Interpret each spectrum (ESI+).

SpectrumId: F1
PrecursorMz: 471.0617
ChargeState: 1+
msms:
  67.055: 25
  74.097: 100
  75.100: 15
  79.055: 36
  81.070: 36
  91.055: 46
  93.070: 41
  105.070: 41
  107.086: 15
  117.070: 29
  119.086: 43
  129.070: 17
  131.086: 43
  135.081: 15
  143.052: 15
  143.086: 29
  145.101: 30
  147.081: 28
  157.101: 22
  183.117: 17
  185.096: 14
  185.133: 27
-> By mass alone: 157.101 C12H13+, 145.101 C11H13+, 143.086 C11H11+, 135.081 C9H11O+, 131.086 C10H11+, 129.070 C10H9+, 119.086 C9H11+, 117.070 C9H9+, 107.086 C8H11+, 105.070 C8H9+, 93.070 C7H9+, 91.055 C7H7+, 81.070 C6H9+, 79.055 C6H7+, 74.097 C4H12N+. Often a marker: 91.055 (benzyl or tropylium); isomers are possible. Formula: undetermined. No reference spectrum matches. Retention time: 6.1 min.

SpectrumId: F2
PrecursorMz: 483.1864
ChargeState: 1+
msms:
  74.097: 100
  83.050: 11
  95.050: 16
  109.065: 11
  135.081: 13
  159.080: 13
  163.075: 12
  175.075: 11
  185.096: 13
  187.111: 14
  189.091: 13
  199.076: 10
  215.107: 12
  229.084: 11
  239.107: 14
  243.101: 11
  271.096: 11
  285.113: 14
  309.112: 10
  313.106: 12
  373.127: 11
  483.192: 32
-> Precursor loses C12H20O10 to 159.080. By mass alone: 159.080 C11H11O+, 135.081 C9H11O+, 109.065 C7H9O+, 95.050 C6H7O+, 83.050 C5H7O+, 74.097 C4H12N+. Formula: undetermined. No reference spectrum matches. Retention time: 6.1 min.

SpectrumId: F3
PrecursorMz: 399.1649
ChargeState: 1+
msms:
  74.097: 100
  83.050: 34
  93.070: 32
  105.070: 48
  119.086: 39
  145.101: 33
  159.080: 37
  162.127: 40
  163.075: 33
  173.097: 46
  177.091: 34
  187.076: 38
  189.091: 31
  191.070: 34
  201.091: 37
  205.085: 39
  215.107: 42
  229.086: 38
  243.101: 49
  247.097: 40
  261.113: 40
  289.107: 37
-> Likely formula C19H26O9 ([M+H]+, ion C19H27O9+). This scan alone may not settle the call. Retention time: 5.9 min.
Assigned peaks: 83.050 C5H7O+; 93.070 C7H9+; 105.070 C8H9+; 119.086 C9H11+; 145.101 C11H13+; 159.080 C11H11O+; 163.075 C10H11O2+; 173.097 C12H13O+; 177.091 C11H13O2+; 187.076 C12H11O2+; 189.091 C12H13O2+; 191.070 C11H11O3+; 201.091 C13H13O2+ (C6H14O7 lost); 215.107 C14H15O2+ (C5H12O7 lost); 247.097 C14H15O4+ (C5H12O5 lost); 261.113 C15H17O4+ (C4H10O5 lost); 289.107 C16H17O5+ (C3H10O4 lost)

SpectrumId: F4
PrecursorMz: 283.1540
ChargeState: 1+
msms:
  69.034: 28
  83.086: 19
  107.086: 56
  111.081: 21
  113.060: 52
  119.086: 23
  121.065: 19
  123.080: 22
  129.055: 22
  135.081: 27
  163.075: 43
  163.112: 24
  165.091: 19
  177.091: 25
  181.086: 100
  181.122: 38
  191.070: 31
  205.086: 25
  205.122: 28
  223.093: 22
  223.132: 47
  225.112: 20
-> Likely formula C15H22O5 ([M+H]+, ion C15H23O5+). Retention time: 5.7 min.
Assigned peaks: 69.034 C4H5O+; 83.086 C6H11+; 107.086 C8H11+ (C7H12O5 lost); 111.081 C7H11O+ (C8H12O4 lost); 113.060 C6H9O2+ (C9H14O3 lost); 119.086 C9H11+ (C6H12O5 lost); 121.065 C8H9O+ (C7H14O4 lost); 123.080 C8H11O+ (C7H12O4 lost); 129.055 C6H9O3+ (C9H14O2 lost); 135.081 C9H11O+ (C6H12O4 lost); 163.075 C10H11O2+ (C5H12O3 lost); 163.112 C11H15O+ (C4H8O4 lost); 165.091 C10H13O2+ (C5H10O3 lost); 177.091 C11H13O2+ (C4H10O3 lost); 181.086 C10H13O3+ (C5H10O2 lost); 181.122 C11H17O2+ (C4H6O3 lost); 205.086 C12H13O3+ (C3H10O2 lost); 205.122 C13H17O2+ (C2H6O3 lost); 223.132 C13H19O3+ (C2H4O2 lost); 225.112 C12H17O4+ (C3H6O lost)

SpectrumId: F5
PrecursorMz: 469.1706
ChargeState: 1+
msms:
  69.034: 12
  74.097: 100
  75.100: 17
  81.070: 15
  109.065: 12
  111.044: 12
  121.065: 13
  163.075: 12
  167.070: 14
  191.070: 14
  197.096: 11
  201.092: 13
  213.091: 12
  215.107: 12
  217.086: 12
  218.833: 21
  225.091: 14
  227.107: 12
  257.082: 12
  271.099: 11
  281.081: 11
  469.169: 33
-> By mass alone: 167.070 C9H11O3+, 121.065 C8H9O+, 111.044 C6H7O2+, 109.065 C7H9O+, 81.070 C6H9+. Formula: undetermined. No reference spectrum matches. Retention time: 5.9 min.

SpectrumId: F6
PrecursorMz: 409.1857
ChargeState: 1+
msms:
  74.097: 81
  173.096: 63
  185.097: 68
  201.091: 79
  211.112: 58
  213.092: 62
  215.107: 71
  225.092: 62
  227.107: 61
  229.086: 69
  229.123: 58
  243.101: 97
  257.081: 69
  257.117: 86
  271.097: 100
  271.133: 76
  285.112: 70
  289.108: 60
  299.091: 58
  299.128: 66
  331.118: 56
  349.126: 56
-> Likely formula C21H28O8 ([M+H]+, ion C21H29O8+). Retention time: 5.7 min.
Assigned peaks: 173.096 C12H13O+; 185.097 C13H13O+; 201.091 C13H13O2+; 211.112 C15H15O+ (C6H14O7 lost); 213.092 C14H13O2+ (C7H16O6 lost); 215.107 C14H15O2+ (C7H14O6 lost); 227.107 C15H15O2+ (C6H14O6 lost); 229.086 C14H13O3+ (C7H16O5 lost); 229.123 C15H17O2+ (C6H12O6 lost); 243.101 C15H15O3+ (C6H14O5 lost); 257.117 C16H17O3+ (C5H12O5 lost); 271.133 C17H19O3+ (C4H10O5 lost); 289.108 C16H17O5+ (C5H12O3 lost); 299.128 C18H19O4+ (C3H10O4 lost); 331.118 C18H19O6+ (C3H10O2 lost)

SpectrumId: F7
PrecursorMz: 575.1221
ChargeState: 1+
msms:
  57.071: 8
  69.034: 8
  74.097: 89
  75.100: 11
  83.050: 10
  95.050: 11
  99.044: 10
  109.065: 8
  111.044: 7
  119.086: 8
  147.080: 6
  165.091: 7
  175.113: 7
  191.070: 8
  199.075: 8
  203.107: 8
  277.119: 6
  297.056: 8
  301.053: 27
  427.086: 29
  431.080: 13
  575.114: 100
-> By mass alone: 119.086 C9H11+, 111.044 C6H7O2+, 109.065 C7H9O+, 99.044 C5H7O2+, 95.050 C6H7O+, 83.050 C5H7O+. Formula: undetermined. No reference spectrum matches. Retention time: 6.3 min.

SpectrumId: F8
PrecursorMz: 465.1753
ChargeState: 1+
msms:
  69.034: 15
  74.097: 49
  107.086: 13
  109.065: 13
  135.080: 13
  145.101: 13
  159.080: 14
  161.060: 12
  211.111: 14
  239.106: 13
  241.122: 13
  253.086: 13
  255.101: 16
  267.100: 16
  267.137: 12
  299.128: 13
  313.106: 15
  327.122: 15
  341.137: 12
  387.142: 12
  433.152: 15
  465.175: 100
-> Tentative composition C23H29O10+. Retention time: 5.9 min.
Assigned peaks: 69.034 C4H5O+; 107.086 C8H11+; 109.065 C7H9O+; 135.080 C9H11O+; 145.101 C11H13+; 159.080 C11H11O+; 161.060 C10H9O2+; 211.111 C15H15O+; 239.106 C16H15O2+; 241.122 C16H17O2+; 253.086 C16H13O3+; 255.101 C16H15O3+; 299.128 C18H19O4+ (C5H10O6 lost); 465.175 precursor

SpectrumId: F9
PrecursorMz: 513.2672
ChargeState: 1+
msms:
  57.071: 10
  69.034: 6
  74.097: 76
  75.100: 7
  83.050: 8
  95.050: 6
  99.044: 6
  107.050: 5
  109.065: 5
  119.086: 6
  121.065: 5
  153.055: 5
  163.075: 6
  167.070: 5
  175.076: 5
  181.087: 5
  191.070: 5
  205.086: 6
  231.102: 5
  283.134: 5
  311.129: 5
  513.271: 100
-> By mass alone: 153.055 C8H9O3+, 121.065 C8H9O+, 119.086 C9H11+, 109.065 C7H9O+, 107.050 C7H7O+, 99.044 C5H7O2+, 95.050 C6H7O+, 83.050 C5H7O+, 69.034 C4H5O+. Formula: undetermined. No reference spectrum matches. Retention time: 6.3 min.

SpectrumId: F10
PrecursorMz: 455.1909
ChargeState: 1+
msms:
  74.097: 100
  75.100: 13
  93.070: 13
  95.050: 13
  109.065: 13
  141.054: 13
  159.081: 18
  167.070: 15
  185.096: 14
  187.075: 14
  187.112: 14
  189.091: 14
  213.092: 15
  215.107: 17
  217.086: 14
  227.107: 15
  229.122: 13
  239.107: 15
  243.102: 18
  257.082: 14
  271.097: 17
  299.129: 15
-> Tentative composition C22H31O10+. Retention time: 6.3 min.
Assigned peaks: 93.070 C7H9+; 95.050 C6H7O+; 109.065 C7H9O+; 141.054 C7H9O3+; 159.081 C11H11O+; 167.070 C9H11O3+; 185.096 C13H13O+; 187.075 C12H11O2+; 187.112 C13H15O+; 189.091 C12H13O2+; 213.092 C14H13O2+; 215.107 C14H15O2+; 217.086 C13H13O3+; 227.107 C15H15O2+; 229.122 C15H17O2+; 239.107 C16H15O2+; 243.102 C15H15O3+

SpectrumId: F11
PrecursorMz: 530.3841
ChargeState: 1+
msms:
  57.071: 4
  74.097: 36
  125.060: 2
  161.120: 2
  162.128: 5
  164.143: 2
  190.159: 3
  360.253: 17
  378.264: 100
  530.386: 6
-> Tentative composition C32H52NO5+. Retention time: 6.3 min.
Assigned peaks: 74.097 C4H12N+; 162.128 C11H16N+; 360.253 C22H34NO3+ (C10H18O2 lost); 378.264 C22H36NO4+ (C10H16O lost); 530.386 precursor

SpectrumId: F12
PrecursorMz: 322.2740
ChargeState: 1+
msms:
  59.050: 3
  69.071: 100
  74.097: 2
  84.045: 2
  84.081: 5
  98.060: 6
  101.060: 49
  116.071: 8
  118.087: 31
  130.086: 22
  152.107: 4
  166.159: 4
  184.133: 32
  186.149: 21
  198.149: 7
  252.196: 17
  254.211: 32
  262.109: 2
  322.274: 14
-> Likely formula C20H35NO2 ([M+H]+, ion C20H36NO2+). Retention time: 6.1 min.
Assigned peaks: 69.071 C5H9+; 84.081 C5H10N+; 98.060 C5H8NO+; 101.060 C5H9O2+; 116.071 C5H10NO2+; 118.087 C5H12NO2+; 130.086 C6H12NO2+ (C14H24 lost); 166.159 C11H20N+ (C9H16O2 lost); 184.133 C10H18NO2+ (C10H18 lost); 186.149 C10H20NO2+ (C10H16 lost); 198.149 C11H20NO2+ (C9H16 lost); 252.196 C15H26NO2+ (C5H10 lost); 254.211 C15H28NO2+ (C5H8 lost); 322.274 precursor

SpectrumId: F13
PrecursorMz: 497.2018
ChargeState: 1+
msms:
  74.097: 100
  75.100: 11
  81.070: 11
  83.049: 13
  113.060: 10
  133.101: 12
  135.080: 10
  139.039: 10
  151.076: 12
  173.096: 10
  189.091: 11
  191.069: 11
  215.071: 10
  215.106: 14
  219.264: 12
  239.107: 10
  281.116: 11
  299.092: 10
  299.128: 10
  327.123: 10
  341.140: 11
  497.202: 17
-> Precursor loses C12H20O10 to 173.096. By mass alone: 133.101 C10H13+, 113.060 C6H9O2+, 83.049 C5H7O+, 81.070 C6H9+. Formula: undetermined. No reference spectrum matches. Retention time: 6.3 min.

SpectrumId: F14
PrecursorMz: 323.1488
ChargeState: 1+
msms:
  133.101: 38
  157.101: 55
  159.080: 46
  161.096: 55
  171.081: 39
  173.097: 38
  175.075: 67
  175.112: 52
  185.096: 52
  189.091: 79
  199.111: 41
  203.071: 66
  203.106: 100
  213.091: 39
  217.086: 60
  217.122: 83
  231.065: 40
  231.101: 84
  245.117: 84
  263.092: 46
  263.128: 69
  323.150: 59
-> Likely formula C17H22O6 ([M+H]+, ion C17H23O6+). Retention time: 6.3 min.
Assigned peaks: 133.101 C10H13+ (C7H10O6 lost); 157.101 C12H13+ (C5H10O6 lost); 159.080 C11H11O+ (C6H12O5 lost); 161.096 C11H13O+ (C6H10O5 lost); 171.081 C12H11O+ (C5H12O5 lost); 173.097 C12H13O+ (C5H10O5 lost); 175.075 C11H11O2+ (C6H12O4 lost); 175.112 C12H15O+ (C5H8O5 lost); 185.096 C13H13O+ (C4H10O5 lost); 189.091 C12H13O2+ (C5H10O4 lost); 199.111 C14H15O+ (C3H8O5 lost); 203.071 C12H11O3+ (C5H12O3 lost); 213.091 C14H13O2+ (C3H10O4 lost); 217.086 C13H13O3+ (C4H10O3 lost); 217.122 C14H17O2+ (C3H6O4 lost); 231.101 C14H15O3+ (C3H8O3 lost); 245.117 C15H17O3+ (C2H6O3 lost); 263.092 C14H15O5+ (C3H8O lost); 263.128 C15H19O4+ (C2H4O2 lost); 323.150 precursor

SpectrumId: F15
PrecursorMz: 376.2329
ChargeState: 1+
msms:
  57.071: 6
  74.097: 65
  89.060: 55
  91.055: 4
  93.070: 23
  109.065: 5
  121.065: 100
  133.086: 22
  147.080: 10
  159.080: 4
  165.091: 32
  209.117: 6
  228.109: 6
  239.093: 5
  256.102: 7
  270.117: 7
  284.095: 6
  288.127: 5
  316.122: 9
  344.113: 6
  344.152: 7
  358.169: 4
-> Tentative composition C18H34NO7+. This scan alone may not settle the call. Retention time: 5.9 min.
Assigned peaks: 57.071 C4H9+; 89.060 C4H9O2+; 91.055 C7H7+; 93.070 C7H9+; 109.065 C7H9O+; 121.065 C8H9O+; 133.086 C6H13O3+; 147.080 C10H11O+; 159.080 C11H11O+; 165.091 C10H13O2+; 228.109 C7H18NO7+ (C11H16 lost)

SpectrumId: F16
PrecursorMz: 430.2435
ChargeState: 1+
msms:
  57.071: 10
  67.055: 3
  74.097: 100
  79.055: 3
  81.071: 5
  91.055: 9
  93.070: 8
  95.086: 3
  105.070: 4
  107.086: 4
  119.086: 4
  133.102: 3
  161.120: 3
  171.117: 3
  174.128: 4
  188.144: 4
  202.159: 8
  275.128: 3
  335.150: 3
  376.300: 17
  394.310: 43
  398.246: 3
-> Tentative composition C21H36NO8+. The call may need more than this one scan. Retention time: 6.3 min.
Structure candidates for C21H35NO8 [M+H]+, most likely first: COC(=O)CCC(=O)OCCN1C(C)(C)CC(OC(=O)CCC(=O)OC)CC1(C)C, p=0.17; CC1(C)CC(OC(=O)CCCC(=O)O)CC(C)(C)N1CCOC(=O)CCCC(=O)O (in silico), p=0.05; other, p=0.78
Assigned peaks: 57.071 C4H9+; 74.097 C4H12N+; 81.071 C6H9+; 91.055 C7H7+; 93.070 C7H9+; 105.070 C8H9+; 174.128 C12H16N+; 188.144 C13H18N+; 202.159 C14H20N+

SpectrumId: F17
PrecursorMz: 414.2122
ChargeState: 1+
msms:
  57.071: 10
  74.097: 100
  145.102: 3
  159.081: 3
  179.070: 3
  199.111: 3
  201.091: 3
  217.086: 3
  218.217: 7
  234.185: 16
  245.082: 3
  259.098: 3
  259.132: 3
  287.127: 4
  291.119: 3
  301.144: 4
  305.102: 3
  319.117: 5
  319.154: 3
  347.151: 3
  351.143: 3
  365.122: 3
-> Tentative composition C20H32NO8+. Retention time: 5.8 min.
Assigned peaks: 57.071 C4H9+; 74.097 C4H12N+; 234.185 C15H24NO+ (C5H8O7 lost); 319.117 C17H19O6+ (C3H13NO2 lost)

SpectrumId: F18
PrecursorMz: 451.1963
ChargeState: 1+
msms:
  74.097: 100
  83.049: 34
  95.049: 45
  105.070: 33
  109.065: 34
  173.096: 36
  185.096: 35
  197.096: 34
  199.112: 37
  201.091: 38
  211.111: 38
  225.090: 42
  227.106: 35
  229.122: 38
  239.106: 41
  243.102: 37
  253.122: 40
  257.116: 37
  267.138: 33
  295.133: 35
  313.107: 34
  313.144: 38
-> Tentative composition C23H31O9+. Retention time: 6.2 min.
Assigned peaks: 83.049 C5H7O+; 95.049 C6H7O+; 105.070 C8H9+; 109.065 C7H9O+; 173.096 C12H13O+; 185.096 C13H13O+; 197.096 C14H13O+; 199.112 C14H15O+; 201.091 C13H13O2+; 211.111 C15H15O+; 225.090 C15H13O2+; 227.106 C15H15O2+; 229.122 C15H17O2+; 239.106 C16H15O2+; 243.102 C15H15O3+; 253.122 C17H17O2+ (C6H14O7 lost); 267.138 C18H19O2+ (C5H12O7 lost); 313.144 C19H21O4+ (C4H10O5 lost)

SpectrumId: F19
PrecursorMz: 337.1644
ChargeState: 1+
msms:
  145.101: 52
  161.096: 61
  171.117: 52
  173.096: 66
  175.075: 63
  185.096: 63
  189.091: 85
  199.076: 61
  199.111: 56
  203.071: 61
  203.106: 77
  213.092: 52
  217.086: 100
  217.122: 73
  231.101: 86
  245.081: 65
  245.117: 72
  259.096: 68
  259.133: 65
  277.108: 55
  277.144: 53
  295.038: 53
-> Likely formula C18H24O6 ([M+H]+, ion C18H25O6+). Retention time: 6.3 min.
Assigned peaks: 145.101 C11H13+ (C7H12O6 lost); 161.096 C11H13O+ (C7H12O5 lost); 171.117 C13H15+ (C5H10O6 lost); 173.096 C12H13O+ (C6H12O5 lost); 175.075 C11H11O2+ (C7H14O4 lost); 185.096 C13H13O+ (C5H12O5 lost); 189.091 C12H13O2+ (C6H12O4 lost); 199.111 C14H15O+ (C4H10O5 lost); 203.071 C12H11O3+ (C6H14O3 lost); 203.106 C13H15O2+ (C5H10O4 lost); 217.086 C13H13O3+ (C5H12O3 lost); 217.122 C14H17O2+ (C4H8O4 lost); 231.101 C14H15O3+ (C4H10O3 lost); 245.117 C15H17O3+ (C3H8O3 lost); 259.096 C15H15O4+ (C3H10O2 lost); 259.133 C16H19O3+ (C2H6O3 lost); 277.108 C15H17O5+ (C3H8O lost); 277.144 C16H21O4+ (C2H4O2 lost)

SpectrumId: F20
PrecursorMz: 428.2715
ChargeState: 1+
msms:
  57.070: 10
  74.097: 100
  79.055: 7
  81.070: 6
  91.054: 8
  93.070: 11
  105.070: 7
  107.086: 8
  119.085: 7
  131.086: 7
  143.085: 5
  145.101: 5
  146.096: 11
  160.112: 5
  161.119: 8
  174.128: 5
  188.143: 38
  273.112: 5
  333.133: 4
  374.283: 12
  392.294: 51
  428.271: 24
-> Precursor loses HCl to 392.294. By mass alone: 160.112 C11H14N+, 146.096 C10H12N+, 145.101 C11H13+, 131.086 C10H11+, 119.085 C9H11+, 107.086 C8H11+, 105.070 C8H9+, 93.070 C7H9+, 91.054 C7H7+, 81.070 C6H9+, 74.097 C4H12N+. Formula candidates: C27H39ClNO+ (score 0.47, explains 79%). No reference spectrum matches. Retention time: 6.1 min.

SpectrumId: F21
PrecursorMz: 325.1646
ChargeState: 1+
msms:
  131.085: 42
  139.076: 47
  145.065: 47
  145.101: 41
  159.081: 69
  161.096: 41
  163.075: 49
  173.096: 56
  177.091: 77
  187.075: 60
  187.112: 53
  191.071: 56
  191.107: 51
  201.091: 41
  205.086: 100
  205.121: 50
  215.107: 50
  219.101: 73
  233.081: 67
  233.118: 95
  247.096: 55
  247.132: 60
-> Likely formula C17H24O6 ([M+H]+, ion C17H25O6+). Retention time: 6.1 min.
Assigned peaks: 131.085 C10H11+ (C7H14O6 lost); 139.076 C8H11O2+ (C9H14O4 lost); 145.065 C10H9O+ (C7H16O5 lost); 145.101 C11H13+ (C6H12O6 lost); 159.081 C11H11O+ (C6H14O5 lost); 161.096 C11H13O+ (C6H12O5 lost); 163.075 C10H11O2+ (C7H14O4 lost); 173.096 C12H13O+ (C5H12O5 lost); 177.091 C11H13O2+ (C6H12O4 lost); 187.112 C13H15O+ (C4H10O5 lost); 191.071 C11H11O3+ (C6H14O3 lost); 191.107 C12H15O2+ (C5H10O4 lost); 205.086 C12H13O3+ (C5H12O3 lost); 215.107 C14H15O2+ (C3H10O4 lost); 233.118 C14H17O3+ (C3H8O3 lost); 247.096 C14H15O4+ (C3H10O2 lost); 247.132 C15H19O3+ (C2H6O3 lost)

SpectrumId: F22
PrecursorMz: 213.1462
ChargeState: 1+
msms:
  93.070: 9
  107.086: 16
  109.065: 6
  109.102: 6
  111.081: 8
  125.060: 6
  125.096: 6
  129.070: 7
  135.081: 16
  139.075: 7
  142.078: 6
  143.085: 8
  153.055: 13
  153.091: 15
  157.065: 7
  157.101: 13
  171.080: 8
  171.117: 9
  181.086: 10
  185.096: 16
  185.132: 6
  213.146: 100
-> By mass alone: 153.091 C9H13O2+. Formula: undetermined. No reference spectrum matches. Retention time: 6.0 min.

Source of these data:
Source given for the study: environmental samples
Acquired on: Q Exactive HF
Preparation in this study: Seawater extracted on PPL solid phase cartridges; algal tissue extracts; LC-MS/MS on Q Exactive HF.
Water position: Mid_water
Extract: PPL solid phase extraction
Material: seawater dissolved organic matter
Setting: kelp forest site 1
Data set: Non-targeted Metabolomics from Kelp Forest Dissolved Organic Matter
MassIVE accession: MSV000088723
